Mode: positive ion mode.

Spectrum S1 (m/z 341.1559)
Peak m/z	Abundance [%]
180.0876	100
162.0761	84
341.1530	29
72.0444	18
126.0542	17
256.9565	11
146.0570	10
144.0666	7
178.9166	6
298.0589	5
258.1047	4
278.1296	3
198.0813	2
[M+H]+ of C12H24N2O9; probably Glycan Chitobiose, NC1C(OC2C(CO)OC(O)C(N)C2O)OC(CO)C(O)C1O or a near isomer. Likely class: Organooxygen compounds. Retention time: 18 s.
Peak assignments: m/z 72.0444 C3H6NO+; m/z 126.0542 C6H8NO2+; m/z 144.0666 C6H10NO3+; m/z 162.0761 C6H12NO4+; m/z 180.0876 C6H14NO5+; m/z 341.1530 precursor
Ranked candidates for C12H24N2O9 [M+H]+: Glycan Chitobiose, NC1C(OC2C(CO)OC(O)C(N)C2O)OC(CO)C(O)C1O (34%); beta-GlcpN-(1->3)-GlcpN, NC1C(OC2C(N)C(O)OC(CO)C2O)OC(CO)C(O)C1O (18%); lactosediamine, NC(C=O)C(O)C(OC1OC(CO)C(O)C(O)C1N)C(O)CO (10%); Fortimicin FU-10, NC1C(OC2C(N)C(O)C(O)C(O)C2O)OC(CO)C(O)C1O (8%); NC1C(OC2OC(CO)C(O)C(O)C2N)OC(CO)C(O)C1O (5%); not listed (25%)

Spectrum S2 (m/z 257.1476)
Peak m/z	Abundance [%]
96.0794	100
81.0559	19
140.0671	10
Tentative composition C10H22N2NaO4+. Retention time: 22 s.
Peak assignments: m/z 140.0671 C5H11NNaO2+

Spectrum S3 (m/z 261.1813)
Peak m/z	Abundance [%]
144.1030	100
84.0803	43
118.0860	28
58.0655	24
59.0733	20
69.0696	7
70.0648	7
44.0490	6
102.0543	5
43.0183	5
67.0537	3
Tentative composition C12H25N2O4+. Retention time: 26 s.
Peak assignments: m/z 43.0183 C2H3O+; m/z 44.0490 C2H6N+; m/z 58.0655 C3H8N+; m/z 69.0696 C5H9+; m/z 70.0648 C4H8N+; m/z 84.0803 C5H10N+; m/z 102.0543 C4H8NO2+; m/z 118.0860 C5H12NO2+; m/z 144.1030 C7H14NO2+

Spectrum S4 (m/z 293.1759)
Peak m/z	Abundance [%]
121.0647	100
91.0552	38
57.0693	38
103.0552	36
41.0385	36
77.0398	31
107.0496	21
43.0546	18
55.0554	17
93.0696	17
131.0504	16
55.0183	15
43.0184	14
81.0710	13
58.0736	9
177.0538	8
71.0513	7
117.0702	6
Tentative composition C17H25O4+. Retention time: 152 s.
Peak assignments: m/z 41.0385 C3H5+; m/z 43.0184 C2H3O+; m/z 43.0546 C3H7+; m/z 55.0183 C3H3O+; m/z 55.0554 C4H7+; m/z 57.0693 C4H9+; m/z 77.0398 C6H5+; m/z 81.0710 C6H9+; m/z 91.0552 C7H7+; m/z 93.0696 C7H9+; m/z 103.0552 C8H7+; m/z 107.0496 C7H7O+; m/z 117.0702 C9H9+; m/z 121.0647 C8H9O+; m/z 131.0504 C9H7O+; m/z 177.0538 C10H9O3+
Ranked candidates for C17H24O4 [M+H]+: 1-[2,4-dihydroxy-6-(2-oxopropyl)phenyl]octan-1-one, CCCCCCCC(=O)c1c(O)cc(O)cc1CC(C)=O (46%); not listed (54%)

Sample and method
Sample origin: Penicillium phoeniceum
MS platform: 6545 Q-TOF LC/MS
Sample metadata: medium: CY30; extract: diluted in acetonitrile; strain: DTO 259-B9; genotype: wild type; time: 11 days
Dataset: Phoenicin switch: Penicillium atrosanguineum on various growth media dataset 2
